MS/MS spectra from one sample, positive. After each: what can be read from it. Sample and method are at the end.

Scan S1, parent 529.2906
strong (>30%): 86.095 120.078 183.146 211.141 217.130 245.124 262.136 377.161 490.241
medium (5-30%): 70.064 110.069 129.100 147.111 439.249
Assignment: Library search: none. No formula scored well. By mass alone: 70.064 C4H8N+. Retention time: 236 s.

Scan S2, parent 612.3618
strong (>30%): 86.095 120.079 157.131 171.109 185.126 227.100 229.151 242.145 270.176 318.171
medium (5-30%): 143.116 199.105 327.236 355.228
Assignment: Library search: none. No formula scored well. By mass alone: 120.079 C8H10N+. Retention time: 241 s.

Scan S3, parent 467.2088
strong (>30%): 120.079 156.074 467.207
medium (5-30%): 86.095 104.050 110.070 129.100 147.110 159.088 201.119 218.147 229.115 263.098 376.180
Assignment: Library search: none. No formula scored well. By mass alone: 86.095 C5H12N+. Retention time: 235 s.

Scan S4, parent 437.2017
strong (>30%): 437.202 [C20H29N4O7+ (precursor)]
medium (5-30%): 86.095 [C5H12N+] 110.071 [C5H8N3+] 120.079 [C8H10N+]
weak (<5%): 88.039 [C3H6NO2+] 130.065 [C9H8N+] 136.075 [C8H10NO+] 137.060 147.113 [C6H15N2O2+] 159.090 [C10H11N2+] 175.118 [C6H15N4O2+] 177.099 249.093 287.199
Assignment: Best ion formula, uncertain: C20H29N4O7+. The call may need more than this one scan. Retention time: 230 s.
Possible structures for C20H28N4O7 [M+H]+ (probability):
CC(NC(=O)C(N)Cc1ccc(O)cc1)C(=O)N1CCCC1C(=O)NC(CO)C(=O)O (in silico) 0.06
CC(N)C(=O)NC(Cc1ccc(O)cc1)C(=O)N1CCCC1C(=O)NC(CO)C(=O)O (in silico) 0.04
none of these 0.90

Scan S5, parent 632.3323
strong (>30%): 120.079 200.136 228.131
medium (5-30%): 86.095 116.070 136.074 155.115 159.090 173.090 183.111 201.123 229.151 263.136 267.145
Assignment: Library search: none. No formula scored well. By mass alone: 120.079 C8H10N+, 116.070 C5H10NO2+. Retention time: 246 s.

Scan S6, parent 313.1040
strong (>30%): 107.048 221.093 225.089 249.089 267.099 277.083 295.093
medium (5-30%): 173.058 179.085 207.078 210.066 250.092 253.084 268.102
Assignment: C18H17O5+; most likely C18H16O5 as [M+H]+. No structure assigned. Retention time: 231 s.

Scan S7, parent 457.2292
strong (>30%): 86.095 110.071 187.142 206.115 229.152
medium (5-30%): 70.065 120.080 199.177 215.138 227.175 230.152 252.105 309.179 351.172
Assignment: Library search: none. No formula scored well. By mass alone: 120.080 C8H10N+, 110.071 C5H8N3+, 86.095 C5H12N+, 70.065 C4H8N+. Retention time: 232 s.

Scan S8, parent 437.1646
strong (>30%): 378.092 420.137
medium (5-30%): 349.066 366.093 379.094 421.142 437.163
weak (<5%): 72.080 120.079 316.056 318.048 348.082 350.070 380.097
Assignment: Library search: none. Candidate ion formulas, none certain: C19H25N4O8+ 0.78; C22H26N2NaO6+ 0.11. Under C19H25N4O8+: main product ions: 420.137 C19H22N3O8+, 378.092 C16H16N3O8+, 366.093 C15H16N3O8+, 349.066 C15H13N2O8+, 72.080 C4H10N+. Neutral losses: NH3 to 420.137, C3H9N to 378.092. Retention time: 234 s.

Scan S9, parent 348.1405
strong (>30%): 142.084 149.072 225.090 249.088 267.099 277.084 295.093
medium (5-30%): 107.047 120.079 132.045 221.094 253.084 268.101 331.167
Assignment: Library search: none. No formula scored well. Retention time: 231 s.

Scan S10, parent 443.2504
strong (>30%): 206.116 [C12H16NO2+] 295.199 [C16H27N2O3+]
medium (5-30%): 107.048 [C7H7O+] 120.079 130.121 [C7H16NO+] 149.058 [C9H9O2+] 207.119 277.188 278.174 [C16H24NO3+] 279.177 296.203 443.248 [C25H35N2O5+ (precursor)]
weak (<5%): 86.096 [C5H12N+]
Assignment: C25H35N2O5+; most likely C25H34N2O5 as [M+H]+. No structure assigned. Retention time: 230 s.
Possible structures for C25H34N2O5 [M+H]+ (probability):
O=C(CCc1ccc(O)cc1)NCCCN(CCCCO)C(=O)CCc1ccc(O)cc1 (in silico) 0.18
none of these 0.82

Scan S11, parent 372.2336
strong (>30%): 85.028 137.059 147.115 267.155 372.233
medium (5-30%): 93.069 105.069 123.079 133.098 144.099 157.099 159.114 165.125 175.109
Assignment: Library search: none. No formula scored well. By mass alone: 105.069 C8H9+, 93.069 C7H9+, 85.028 C4H5O2+. Retention time: 244 s.

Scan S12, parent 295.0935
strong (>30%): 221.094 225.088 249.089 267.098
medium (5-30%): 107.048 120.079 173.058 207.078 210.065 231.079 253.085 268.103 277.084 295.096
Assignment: Best ion formula, uncertain: C18H15O4+. This ion alone may not settle the call. Retention time: 231 s.

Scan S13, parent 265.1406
strong (>30%): 167.105
medium (5-30%): 93.069 [C7H9+] 105.070 [C8H9+] 107.085 [C8H11+] 117.067 119.085 [C9H11+] 123.080 [C8H11O+] 141.090 [C8H13O2+] 145.063 [C10H9O+] 147.079 [C10H11O+] 149.094 201.127 [C14H17O+ loss of CH2O2 + H2O] 219.135 247.132 [C15H19O3+ loss of H2O]
Assignment: C15H21O4+; most likely C15H20O4 as [M+H]+. No structure assigned. Retention time: 231 s.

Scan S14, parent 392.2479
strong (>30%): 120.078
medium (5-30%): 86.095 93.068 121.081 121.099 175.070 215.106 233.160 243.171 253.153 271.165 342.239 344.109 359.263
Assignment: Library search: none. No formula scored well. By mass alone: 86.095 C5H12N+. Retention time: 238 s.

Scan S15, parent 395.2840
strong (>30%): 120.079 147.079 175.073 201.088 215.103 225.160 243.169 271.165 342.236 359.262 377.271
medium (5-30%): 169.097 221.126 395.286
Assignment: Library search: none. No formula scored well. Neutral losses: 2 H2O to 359.262. Retention time: 237 s.

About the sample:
Organism or sample type: Mus musculus
MS platform: maXis
Preparation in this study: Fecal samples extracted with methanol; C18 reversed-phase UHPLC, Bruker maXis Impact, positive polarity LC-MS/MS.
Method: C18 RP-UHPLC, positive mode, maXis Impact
Material: feces
Extract: methanol
Data set: SEED Mouse Fecal
Tags: mouse, fecal, SEED
